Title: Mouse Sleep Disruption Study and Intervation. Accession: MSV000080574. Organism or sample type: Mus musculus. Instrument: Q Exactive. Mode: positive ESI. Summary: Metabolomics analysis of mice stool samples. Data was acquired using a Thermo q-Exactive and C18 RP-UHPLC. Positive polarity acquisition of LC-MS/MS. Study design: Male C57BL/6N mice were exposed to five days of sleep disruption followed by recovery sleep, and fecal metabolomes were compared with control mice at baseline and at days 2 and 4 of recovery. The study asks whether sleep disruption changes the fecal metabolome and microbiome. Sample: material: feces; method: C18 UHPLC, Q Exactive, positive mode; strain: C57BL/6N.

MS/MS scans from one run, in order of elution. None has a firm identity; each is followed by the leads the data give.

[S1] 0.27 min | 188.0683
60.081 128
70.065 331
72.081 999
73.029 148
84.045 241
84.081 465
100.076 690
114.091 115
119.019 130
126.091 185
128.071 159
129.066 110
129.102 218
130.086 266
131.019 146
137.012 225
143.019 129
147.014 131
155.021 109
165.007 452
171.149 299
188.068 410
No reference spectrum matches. No confident formula. Fragments with one fitting formula: 84.081 C5H10N+, 84.045 C4H6NO+, 73.029 C3H5O2+, 70.065 C4H8N+, 60.081 C3H10N+.

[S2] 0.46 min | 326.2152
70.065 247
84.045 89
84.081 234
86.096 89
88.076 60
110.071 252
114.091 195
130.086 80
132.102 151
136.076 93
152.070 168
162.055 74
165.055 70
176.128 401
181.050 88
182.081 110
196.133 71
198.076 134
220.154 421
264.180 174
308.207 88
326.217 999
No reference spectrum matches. No confident formula. Mass differences fit H2O to 308.207. Fragments with one fitting formula: 88.076 C4H10NO+, 86.096 C5H12N+, 84.081 C5H10N+, 84.045 C4H6NO+, 70.065 C4H8N+.

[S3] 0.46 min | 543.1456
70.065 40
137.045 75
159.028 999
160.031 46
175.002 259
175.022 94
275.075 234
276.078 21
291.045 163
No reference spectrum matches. Tentative formulas, best first: C22H27N2O14+ (95% of fragment height).

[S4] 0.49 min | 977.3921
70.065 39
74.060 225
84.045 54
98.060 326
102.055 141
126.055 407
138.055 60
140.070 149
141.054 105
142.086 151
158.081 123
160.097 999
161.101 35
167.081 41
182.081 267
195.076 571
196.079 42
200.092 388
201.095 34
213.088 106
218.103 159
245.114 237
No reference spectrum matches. No confident formula. Fragments with one fitting formula: 102.055 C4H8NO2+, 84.045 C4H6NO+, 74.060 C3H8NO+.

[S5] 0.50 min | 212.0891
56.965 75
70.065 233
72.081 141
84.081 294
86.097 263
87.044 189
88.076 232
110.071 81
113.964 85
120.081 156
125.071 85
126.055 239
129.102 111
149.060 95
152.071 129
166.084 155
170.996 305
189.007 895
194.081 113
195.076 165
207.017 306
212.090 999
Ion C8H15NNaO4+, likely [M+Na]+ of C8H15NO4; structure open. Another ion of the same compound would help confirm this.
Fragment ions: 70.065 C4H8N+; 72.081 C4H10N+; 84.081 C5H10N+; 86.097 C5H12N+; 87.044 C4H7O2+; 88.076 C4H10NO+; 120.081 C8H10N+; 126.055 C6H8NO2+; 152.071 C8H10NO2+; 166.084 C7H13NNaO2+; 212.090 precursor

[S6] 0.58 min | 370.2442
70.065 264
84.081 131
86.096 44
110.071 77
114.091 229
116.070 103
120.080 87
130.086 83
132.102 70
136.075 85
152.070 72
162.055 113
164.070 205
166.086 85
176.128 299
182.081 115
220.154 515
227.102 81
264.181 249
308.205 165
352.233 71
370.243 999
Ion formula probably C17H32N5O4+.
Fragment ions: 70.065 C4H8N+; 84.081 C5H10N+; 86.096 C5H12N+; 110.071 C5H8N3+; 114.091 C6H12NO+; 116.070 C5H10NO2+; 120.080 C8H10N+; 130.086 C6H12NO2+; 132.102 C6H14NO2+; 136.075 C8H10NO+; 152.070 C8H10NO2+; 162.055 C9H8NO2+; 164.070 C9H10NO2+; 166.086 C9H12NO2+; 176.128 C8H18NO3+; 182.081 C9H12NO3+; 227.102 C10H15N2O4+; 264.181 C13H22N5O+; 352.233 C17H30N5O3+; 370.243 precursor

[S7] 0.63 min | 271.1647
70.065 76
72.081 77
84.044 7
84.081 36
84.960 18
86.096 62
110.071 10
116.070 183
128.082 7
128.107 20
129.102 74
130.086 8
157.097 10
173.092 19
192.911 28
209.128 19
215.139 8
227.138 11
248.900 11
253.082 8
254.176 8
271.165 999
Ion C13H23N2O4+, likely [M+H]+ of C13H22N2O4; structure open.
Fragment ions: 70.065 C4H8N+; 72.081 C4H10N+; 84.081 C5H10N+; 86.096 C5H12N+; 116.070 C5H10NO2+; 128.107 C7H14NO+; 129.102 C6H13N2O+; 130.086 C6H12NO2+; 157.097 C7H13N2O2+; 173.092 C7H13N2O3+; 209.128 C11H17N2O2+; 215.139 C10H19N2O3+; 227.138 C11H19N2O3+; 271.165 precursor
Chance of each structure for C13H22N2O4 [M+H]+: 0.09 CC(=O)NC(CC(C)C)C(=O)N1CCCC1C(=O)O; 0.05 1-[2-(hexanoylamino)acetyl]pyrrolidine-2-carboxylic acid, CCCCCC(=O)NCC(=O)N1CCCC1C(=O)O; 0.86 other

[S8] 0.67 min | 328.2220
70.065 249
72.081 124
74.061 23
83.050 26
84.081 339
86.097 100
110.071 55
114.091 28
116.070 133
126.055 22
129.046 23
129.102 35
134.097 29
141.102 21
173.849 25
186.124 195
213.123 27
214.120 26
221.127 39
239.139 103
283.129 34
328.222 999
Ion C16H30N3O4+, likely [M+H]+ of C16H29N3O4; structure open.
Fragment ions: 70.065 C4H8N+; 72.081 C4H10N+; 74.061 C3H8NO+; 83.050 C5H7O+; 84.081 C5H10N+; 86.097 C5H12N+; 110.071 C5H8N3+; 114.091 C6H12NO+; 116.070 C5H10NO2+; 126.055 C6H8NO2+; 129.102 C6H13N2O+; 134.097 C9H12N+; 141.102 C7H13N2O+; 186.124 C8H16N3O2+; 213.123 C10H17N2O3+; 239.139 C12H19N2O3+; 328.222 precursor

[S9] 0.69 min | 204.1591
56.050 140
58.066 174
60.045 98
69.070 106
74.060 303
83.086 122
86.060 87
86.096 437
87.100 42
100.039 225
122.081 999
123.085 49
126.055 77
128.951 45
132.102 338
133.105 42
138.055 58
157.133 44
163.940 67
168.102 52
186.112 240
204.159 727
Ion C10H22NO3+, likely [M+H]+ of C10H21NO3; structure open.
Fragment ions: 56.050 C3H6N+; 58.066 C3H8N+; 60.045 C2H6NO+; 69.070 C5H9+; 74.060 C3H8NO+; 83.086 C6H11+; 86.060 C4H8NO+; 86.096 C5H12N+; 100.039 C4H6NO2+; 122.081 C4H12NO3+; 132.102 C6H14NO2+; 204.159 precursor

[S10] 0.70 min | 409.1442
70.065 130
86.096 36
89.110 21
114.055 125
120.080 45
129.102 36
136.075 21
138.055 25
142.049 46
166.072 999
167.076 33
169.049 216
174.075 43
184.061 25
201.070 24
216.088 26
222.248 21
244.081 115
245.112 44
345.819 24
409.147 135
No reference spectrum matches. Tentative formulas, best first: C15H25N2O11+ (88% of fragment height). If right, neutral C15H24N2O11, [M+H]+. Under C15H25N2O11+: main product ions: 245.112 C10H17N2O5+, 244.081 C10H14NO6+, 174.075 C7H12NO4+, 169.049 C8H9O4+, 142.049 C6H8NO3+, 120.080 C8H10N+, 114.055 C5H8NO2+, 70.065 C4H8N+.

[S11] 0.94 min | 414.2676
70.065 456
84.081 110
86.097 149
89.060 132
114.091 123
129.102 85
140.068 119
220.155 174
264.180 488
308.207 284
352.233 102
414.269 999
Ion C18H40NO9+, likely [M+H]+ of C18H39NO9; structure open.
Fragment ions: 70.065 C4H8N+; 84.081 C5H10N+; 86.097 C5H12N+; 89.060 C4H9O2+; 114.091 C6H12NO+; 220.155 C10H22NO4+; 264.180 C12H26NO5+; 308.207 C14H30NO6+; 352.233 C16H34NO7+; 414.269 precursor
Chance of each structure for C18H39NO9 [M+H]+: 0.30 OCCOCCOCCOCCNCCOCCOCCOCCOCCO; 0.14 OCCOCCOCCN(CCOCCOCCO)CCOCCOCCO; 0.05 OCCOCCOCCNCCOCCOCCOCCOCCOCCO; 0.51 other

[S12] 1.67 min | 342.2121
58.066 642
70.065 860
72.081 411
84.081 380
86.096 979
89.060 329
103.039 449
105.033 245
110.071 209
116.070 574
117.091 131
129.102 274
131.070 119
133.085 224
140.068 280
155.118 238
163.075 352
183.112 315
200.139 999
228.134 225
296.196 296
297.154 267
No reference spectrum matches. Tentative formulas, best first: C14H32NO8+ (75% of fragment height). Mass differences fit C2H7N to 297.154. Fragments with one fitting formula: 116.070 C5H10NO2+, 103.039 C4H7O3+, 89.060 C4H9O2+, 86.096 C5H12N+, 84.081 C5H10N+, 72.081 C4H10N+, 70.065 C4H8N+, 58.066 C3H8N+.

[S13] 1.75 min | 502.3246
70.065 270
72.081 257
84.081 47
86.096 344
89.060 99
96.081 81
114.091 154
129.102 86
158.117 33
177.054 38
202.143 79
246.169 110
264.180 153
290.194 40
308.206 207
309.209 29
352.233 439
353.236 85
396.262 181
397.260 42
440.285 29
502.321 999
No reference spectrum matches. No confident formula. Fragments with one fitting formula: 96.081 C6H10N+, 89.060 C4H9O2+, 86.096 C5H12N+, 84.081 C5H10N+, 72.081 C4H10N+, 70.065 C4H8N+.

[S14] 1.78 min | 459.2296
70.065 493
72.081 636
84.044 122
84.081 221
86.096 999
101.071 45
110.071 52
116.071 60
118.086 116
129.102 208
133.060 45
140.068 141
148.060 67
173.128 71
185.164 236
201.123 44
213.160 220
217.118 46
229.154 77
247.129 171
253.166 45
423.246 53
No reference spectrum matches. No confident formula. Fragments with one fitting formula: 118.086 C5H12NO2+, 116.071 C5H10NO2+, 86.096 C5H12N+, 84.081 C5H10N+, 84.044 C4H6NO+, 72.081 C4H10N+, 70.065 C4H8N+.

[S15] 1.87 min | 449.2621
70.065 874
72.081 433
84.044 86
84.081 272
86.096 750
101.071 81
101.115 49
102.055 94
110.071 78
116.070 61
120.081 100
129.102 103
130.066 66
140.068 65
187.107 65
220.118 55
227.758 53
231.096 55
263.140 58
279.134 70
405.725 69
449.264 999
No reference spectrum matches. No confident formula. Fragments with one fitting formula: 130.066 C9H8N+, 120.081 C8H10N+, 116.070 C5H10NO2+, 102.055 C4H8NO2+, 101.071 C4H9N2O+, 86.096 C5H12N+, 84.081 C5H10N+, 84.044 C4H6NO+, 72.081 C4H10N+, 70.065 C4H8N+.
